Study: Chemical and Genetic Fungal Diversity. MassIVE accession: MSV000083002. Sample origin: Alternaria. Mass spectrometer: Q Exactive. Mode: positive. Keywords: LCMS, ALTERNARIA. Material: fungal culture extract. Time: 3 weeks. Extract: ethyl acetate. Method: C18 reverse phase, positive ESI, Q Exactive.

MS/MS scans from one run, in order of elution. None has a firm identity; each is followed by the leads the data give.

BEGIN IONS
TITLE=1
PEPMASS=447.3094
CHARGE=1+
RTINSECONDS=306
85.065 22 C5H9O+
113.059 20 C6H9O2+
251.179 20
269.189 42 C19H25O+
287.200 26 C19H27O2+
336.003 25
392.065 100
393.277 29 C27H37O2+ (3 H2O lost)
410.276 48
411.287 82 C27H39O3+ (2 H2O lost)
428.286 34
429.185 42
429.298 79 C27H41O4+ (H2O lost)
447.308 61 C27H43O5+ precursor
END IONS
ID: The ion is C27H43O5+. Likely class: Steroids and steroid derivatives. Estimated probability 0.99.

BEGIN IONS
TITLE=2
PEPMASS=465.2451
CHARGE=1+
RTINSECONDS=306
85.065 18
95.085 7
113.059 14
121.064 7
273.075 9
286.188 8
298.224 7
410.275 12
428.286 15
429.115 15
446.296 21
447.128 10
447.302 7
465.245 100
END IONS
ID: By mass alone: 121.064 C8H9O+, 113.059 C6H9O2+, 95.085 C7H11+, 85.065 C5H9O+.

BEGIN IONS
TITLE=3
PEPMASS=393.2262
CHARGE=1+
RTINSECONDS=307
107.085 12 C8H11+
109.101 12 C8H13+
113.059 17 C6H9O2+
123.044 13 C7H7O2+
139.039 19 C7H7O3+
153.054 26 C8H9O3+
255.064 49
297.184 11 C20H25O2+ (C2H8O4 lost)
325.179 15 C21H25O3+ (CH8O3 lost)
343.189 17 C21H27O4+ (CH6O2 lost)
375.096 100
375.215 20 C22H31O5+ (H2O lost)
376.100 18
393.226 17 C22H33O6+ precursor
END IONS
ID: Ion C22H33O6+, likely [M+H]+ of C22H32O6; structure open. Likely class: Prenol lipids. Estimated probability 0.93.

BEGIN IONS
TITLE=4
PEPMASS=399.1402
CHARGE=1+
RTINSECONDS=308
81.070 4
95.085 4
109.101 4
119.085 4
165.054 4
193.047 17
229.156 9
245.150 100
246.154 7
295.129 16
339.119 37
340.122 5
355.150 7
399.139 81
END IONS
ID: Ion C20H24NaO7+, likely [M+Na]+ of C20H24O7; structure open.

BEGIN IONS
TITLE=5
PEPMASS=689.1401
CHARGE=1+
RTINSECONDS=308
257.080 9
283.059 11
314.047 6 C16H12NO4S+
525.086 15 C29H19NO7S+•
540.111 8
554.088 9 C30H20NO8S+
568.104 100 C31H22NO8S+
569.109 32
570.118 9
586.115 10 C31H24NO9S+
587.121 9
671.131 36 C34H27N2O11S+ (H2O lost)
672.133 9
689.140 19 C34H29N2O12S+ precursor
END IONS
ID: Ion formula probably C34H29N2O12S+. Estimated probability 0.56.

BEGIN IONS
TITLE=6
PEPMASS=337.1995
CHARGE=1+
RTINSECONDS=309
81.070 4 C6H9+
85.065 12 C5H9O+
95.049 4 C6H7O+
105.070 7 C8H9+
111.044 18 C6H7O2+
123.044 9 C7H7O2+
129.054 100 C6H9O3+
130.058 4
147.116 33 C11H15+
240.966 5
277.180 5 C17H25O3+ (C2H4O2 lost)
337.197 37 C19H29O5+ precursor
END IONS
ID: Ion formula probably C19H29O5+. Estimated probability 0.77.

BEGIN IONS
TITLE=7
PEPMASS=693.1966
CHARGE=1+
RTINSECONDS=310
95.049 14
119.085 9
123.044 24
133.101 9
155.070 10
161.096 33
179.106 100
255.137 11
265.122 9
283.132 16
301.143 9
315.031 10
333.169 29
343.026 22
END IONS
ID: By mass alone: 155.070 C8H11O3+, 133.101 C10H13+, 123.044 C7H7O2+, 119.085 C9H11+, 95.049 C6H7O+. Tentative formulas, best first: C30H38NaO17+ (100% of fragment height).

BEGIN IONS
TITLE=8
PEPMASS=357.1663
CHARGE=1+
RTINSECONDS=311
163.036 22 C7H8NaO3+
217.119 90 C12H18NaO2+
218.123 6
340.063 14
357.166 100 C19H26NaO5+ precursor
END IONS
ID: Ion C19H26NaO5+, likely [M+Na]+ of C19H26O5; structure open. Estimated probability 0.89.

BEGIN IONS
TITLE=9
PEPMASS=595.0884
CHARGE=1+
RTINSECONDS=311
249.021 5 C12H9O4S+
272.067 34 C15H12O5+•
272.208 4
273.075 100 C15H13O5+
274.078 12
275.035 5
276.040 4
305.009 8
END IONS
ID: Ion formula probably C29H23O12S+. Estimated probability 0.60.

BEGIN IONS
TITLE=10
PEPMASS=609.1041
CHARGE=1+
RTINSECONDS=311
191.070 24 C11H11O3+
219.065 30 C12H11O4+
235.060 18 C12H11O5+
243.064 37 C14H11O4+
263.055 33 C13H11O6+
271.059 20 C15H11O5+
272.067 93 C15H12O5+•
273.075 100 C15H13O5+
275.036 36 C14H11O4S+
289.070 82 C15H13O6+
291.031 22 C14H11O5S+
303.031 51 C15H11O5S+
319.026 27 C15H11O6S+
591.093 16 C30H23O11S+ (H2O lost)
END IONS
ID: Ion C30H25O12S+, likely [M+H]+ of C30H24O12S; structure open. Estimated probability 0.73.

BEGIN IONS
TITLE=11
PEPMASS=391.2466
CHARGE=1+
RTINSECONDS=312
81.070 21 C6H9+
107.085 22 C8H11+
109.101 65 C8H13+
119.085 27 C9H11+
123.044 21 C7H7O2+
133.101 21 C10H13+
145.101 27 C11H13+
147.116 20 C11H15+
149.023 100 C8H5O3+
153.054 28 C8H9O3+
187.148 24 C14H19+
359.040 74
373.056 77
377.050 31
END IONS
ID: Ion C23H35O5+, likely [M+H]+ of C23H34O5; structure open. Likely class: Prenol lipids. Estimated probability 0.75.

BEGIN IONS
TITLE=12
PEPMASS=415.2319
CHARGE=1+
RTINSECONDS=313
58.065 100 C3H8N+
105.070 39 C8H9+
121.064 19 C8H9O+
161.132 46 C12H17+
162.054 29 C9H8NO2+
164.070 36 C9H10NO2+
171.149 23 C9H19N2O+
190.086 40 C11H12NO2+
208.096 32 C11H14NO3+
256.180 24 C16H22N3+
282.184 54 C19H24NO+
312.170 55 C18H22N3O2+
324.195 45 C21H26NO2+ (CH5N3O2 lost)
397.117 18
END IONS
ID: Tentatively Tentoxin, CC(C)CC1NC(=O)C(C)N(C)C(=O)CNC(=O)C(=Cc2ccccc2)N(C)C1=O or a related isomer (C22H30N4O4, [M+H]+). A better scan would help confirm this. Estimated probability 0.57.
Candidates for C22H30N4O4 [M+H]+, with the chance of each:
- Tentoxin, CC(C)CC1NC(=O)C(C)N(C)C(=O)CNC(=O)C(=Cc2ccccc2)N(C)C1=O, p=0.57
- CC(C)CC1NC(=O)C(=Cc2ccccc2)N(C)C(=O)CNC(=O)C(C)N(C)C1=O, p=0.03
- something else, p=0.40

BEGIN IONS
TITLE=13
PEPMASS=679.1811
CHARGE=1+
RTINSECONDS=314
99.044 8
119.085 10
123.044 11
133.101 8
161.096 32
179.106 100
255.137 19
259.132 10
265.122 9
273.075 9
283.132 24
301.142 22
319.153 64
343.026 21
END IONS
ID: By mass alone: 133.101 C10H13+, 123.044 C7H7O2+, 119.085 C9H11+, 99.044 C5H7O2+. Tentative formulas, best first: C26H35N2O19+ (96% of fragment height); C29H36NaO17+ (96% of fragment height).

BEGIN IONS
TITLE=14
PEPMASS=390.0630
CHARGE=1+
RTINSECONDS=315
109.101 14
119.085 11 C9H11+
123.044 8 C7H7O2+
133.101 10
189.163 9
249.185 10
256.042 11 C14H10NO2S+
284.037 18 C15H10NO3S+
358.037 95 C17H12NO6S+ (CH4O lost)
359.040 11
372.052 100 C18H14NO6S+ (H2O lost)
373.056 12
376.047 38 C17H14NO7S+ (CH2 lost)
390.063 64 C18H16NO7S+ precursor
END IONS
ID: Ion C18H16NO7S+, likely [M+H]+ of C18H15NO7S; structure open. Estimated probability 0.77.

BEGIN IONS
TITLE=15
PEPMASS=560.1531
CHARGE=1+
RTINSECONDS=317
191.070 21 C11H11O3+
219.065 11 C12H11O4+
243.064 17 C14H11O4+
270.075 10 C15H12NO4+
271.084 11 C15H13NO4+•
273.075 11 C15H13O5+
496.138 25 C29H22NO7+ (CH2O2 + H2O lost)
506.122 11 C30H20NO7+ (3 H2O lost)
509.109 19 C29H19NO8+•
524.133 47 C30H22NO8+ (2 H2O lost)
525.138 8
542.143 100 C30H24NO9+ (H2O lost)
543.155 15
560.154 92 C30H26NO10+ precursor
END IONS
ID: Tentatively COc1cc(O)c2c(c1)C1=CC3=Nc4cc(C)c(-c5cc(OC)cc(O)c5C(=O)O)cc4OC3(O)CC1(C)OC2=O or a related isomer (C30H25NO10, [M+H]+). Likely class: Benzoxazines. Estimated probability 0.52.
Candidates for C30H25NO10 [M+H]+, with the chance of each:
- COc1cc(O)c2c(c1)C1=CC3=Nc4cc(C)c(-c5cc(OC)cc(O)c5C(=O)O)cc4OC3(O)CC1(C)OC2=O, p=0.41
- something else, p=0.59

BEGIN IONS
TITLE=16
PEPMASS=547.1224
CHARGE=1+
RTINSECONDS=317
219.065 12 C12H11O4+
231.065 14 C13H11O4+
243.065 48 C14H11O4+
247.059 12 C13H11O5+
271.059 13 C15H11O5+
272.067 51 C15H12O5+•
273.075 74 C15H13O5+
455.114 10
485.122 100 C28H21O8+ (CH2O3 lost)
486.128 15
501.119 10
511.102 8 C29H19O9+ (2 H2O lost)
529.112 31 C29H21O10+ (H2O lost)
547.115 18
END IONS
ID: Ion C29H23O11+, likely [M+H]+ of C29H22O11; structure open. Estimated probability 0.78.

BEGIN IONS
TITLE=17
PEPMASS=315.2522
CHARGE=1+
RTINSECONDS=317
67.054 27 C5H7+
81.070 39 C6H9+
95.085 100 C7H11+
109.101 31 C8H13+
113.096 40 C7H13O+
119.085 20 C9H11+
123.044 19 C7H7O2+
133.101 24 C10H13+
173.132 26 C13H17+
175.148 37
273.075 21
279.231 20 C18H31O2+ (2 H2O lost)
287.070 17
297.184 23
END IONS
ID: Ion C18H35O4+, likely [M+H]+ of C18H34O4; structure open. Estimated probability 0.77.

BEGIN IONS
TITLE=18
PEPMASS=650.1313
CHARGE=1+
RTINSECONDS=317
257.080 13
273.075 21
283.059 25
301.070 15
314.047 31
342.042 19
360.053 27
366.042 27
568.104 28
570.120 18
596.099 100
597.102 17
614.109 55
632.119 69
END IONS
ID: Precursor loses 3 H2O to 596.099. Tentative formulas, best first: C26H32BrF3N3O8+ (96% of fragment height); C32H28NO12S+ (89% of fragment height). Top candidate: [M+H]+ of C26H31BrF3N3O8. Assuming C26H32BrF3N3O8+: fragment formulas: 632.119 C26H30BrF3N3O7+, 614.109 C26H28BrF3N3O6+, 596.099 C26H26BrF3N3O5+, 570.120 C25H28BrF3N3O4+, 568.104 C25H26BrF3N3O4+, 283.059 C16H11O5+, 273.075 C15H13O5+, 257.080 C15H13O4+.

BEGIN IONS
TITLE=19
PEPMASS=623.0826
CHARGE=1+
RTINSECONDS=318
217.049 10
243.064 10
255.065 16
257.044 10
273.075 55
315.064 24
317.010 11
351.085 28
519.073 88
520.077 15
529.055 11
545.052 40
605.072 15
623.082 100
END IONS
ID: Precursor loses H2O to 605.072.

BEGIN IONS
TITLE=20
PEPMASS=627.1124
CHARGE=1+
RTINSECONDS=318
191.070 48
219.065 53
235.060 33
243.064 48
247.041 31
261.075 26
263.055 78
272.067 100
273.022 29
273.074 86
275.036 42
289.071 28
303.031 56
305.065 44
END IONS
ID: Tentative formulas, best first: C21H27N2O20+ (96% of fragment height).

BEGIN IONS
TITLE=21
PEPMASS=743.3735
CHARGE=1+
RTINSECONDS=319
163.036 9 C7H8NaO3+
243.135 20 C14H20NaO2+
383.182 100 C21H28NaO5+
384.185 14
END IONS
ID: Ion formula probably C42H56NaO10+. Likely class: Naphthopyrans. Estimated probability 0.87.

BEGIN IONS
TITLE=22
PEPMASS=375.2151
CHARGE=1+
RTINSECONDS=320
60.045 29
85.028 28 C4H5O2+
95.049 17 C6H7O+
109.101 18 C8H13+
123.044 45 C7H7O2+
141.091 19 C8H13O2+
145.101 30 C11H13+
147.116 20 C11H15+
184.096 100
187.148 27 C14H19+
203.142 16 C14H19O+
325.179 18 C21H25O3+ (CH6O2 lost)
357.205 21 C22H29O4+ (H2O lost)
375.216 34 C22H31O5+ precursor
END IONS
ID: The ion is C22H31O5+. Estimated probability 1.00.

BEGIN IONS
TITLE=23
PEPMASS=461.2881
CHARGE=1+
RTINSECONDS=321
85.063 24
113.057 21
283.169 17 C19H23O2+
311.200 26 C21H27O2+
337.215 46
357.205 8 C22H29O4+
389.246 18 C27H33O2+ (H8O4 lost)
407.257 85 C27H35O3+ (3 H2O lost)
408.260 13
425.267 100 C27H37O4+ (2 H2O lost)
426.271 16
429.187 9
443.277 45 C27H39O5+ (H2O lost)
461.289 50 C27H41O6+ precursor
END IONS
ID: Ion C27H41O6+, likely [M+H]+ of C27H40O6; structure open. Likely class: Steroids and steroid derivatives. Estimated probability 0.79.

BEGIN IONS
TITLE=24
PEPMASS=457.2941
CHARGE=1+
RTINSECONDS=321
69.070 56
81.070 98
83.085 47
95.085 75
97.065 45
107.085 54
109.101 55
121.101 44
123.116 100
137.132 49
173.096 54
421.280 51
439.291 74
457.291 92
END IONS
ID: Tentative formulas, best first: C28H41O5+ (89% of fragment height). Assuming C28H41O5+: fragment formulas: 173.096 C12H13O+, 137.132 C10H17+, 123.116 C9H15+, 109.101 C8H13+, 107.085 C8H11+, 97.065 C6H9O+, 95.085 C7H11+, 83.085 C6H11+, 81.070 C6H9+, 69.070 C5H9+.

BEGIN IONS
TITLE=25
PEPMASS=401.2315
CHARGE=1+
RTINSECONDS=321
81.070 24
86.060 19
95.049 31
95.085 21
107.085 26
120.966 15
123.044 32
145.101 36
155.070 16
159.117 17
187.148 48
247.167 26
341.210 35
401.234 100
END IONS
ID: Precursor loses C2H4O2 to 341.210. By mass alone: 159.117 C12H15+, 155.070 C8H11O3+, 145.101 C11H13+, 123.044 C7H7O2+, 107.085 C8H11+, 95.085 C7H11+, 95.049 C6H7O+, 86.060 C4H8NO+, 81.070 C6H9+.

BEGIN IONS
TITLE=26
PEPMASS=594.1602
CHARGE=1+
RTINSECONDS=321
243.064 24 C14H11O4+
245.044 6 C13H9O5+
259.005 5
271.059 13 C15H11O5+
272.067 28 C15H12O5+•
273.075 100 C15H13O5+
281.080 5 C17H13O4+
287.000 19
305.010 17
309.075 21 C18H13O5+
491.096 10 C26H19O10+
541.112 7 C30H21O10+ (2 H2O + NH3 lost)
559.121 31 C30H23O11+ (H2O + NH3 lost)
560.125 5
END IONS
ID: Ion C30H28NO12+, likely [M+NH4]+ of C30H24O12; structure open. Estimated probability 0.80.

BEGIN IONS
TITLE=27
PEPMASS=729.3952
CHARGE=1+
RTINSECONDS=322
163.036 11 C7H8NaO3+
229.156 4 C14H22NaO+
243.135 20 C14H20NaO2+
367.186 6 C21H28NaO4+
369.202 16 C21H30NaO4+
383.182 100 C21H28NaO5+
384.185 14
END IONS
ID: Ion formula probably C42H58NaO9+. Another ion of the same compound would help confirm this. Estimated probability 0.85.

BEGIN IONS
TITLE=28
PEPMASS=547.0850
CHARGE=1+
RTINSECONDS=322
219.065 17 C12H11O4+
231.065 21 C13H11O4+
243.065 48 C14H11O4+
247.060 17 C13H11O5+
271.059 10 C15H11O5+
272.067 65 C15H12O5+•
273.040 10
273.075 100
275.055 18 C14H11O6+
461.085 11 C25H17O9+ (C3H2O3 lost)
483.062 10
485.123 44
529.120 12
547.084 99 C28H19O12+ precursor
END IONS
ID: Ion C28H19O12+, likely [M+H]+ of C28H18O12; structure open. Estimated probability 0.93.

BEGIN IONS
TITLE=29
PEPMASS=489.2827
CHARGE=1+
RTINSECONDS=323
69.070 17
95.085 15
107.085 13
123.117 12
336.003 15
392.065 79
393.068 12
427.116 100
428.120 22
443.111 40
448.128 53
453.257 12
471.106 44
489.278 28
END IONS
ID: The ion is C28H41O7+. A better scan would help confirm this. Much of the strong signal is not assigned to this ion.
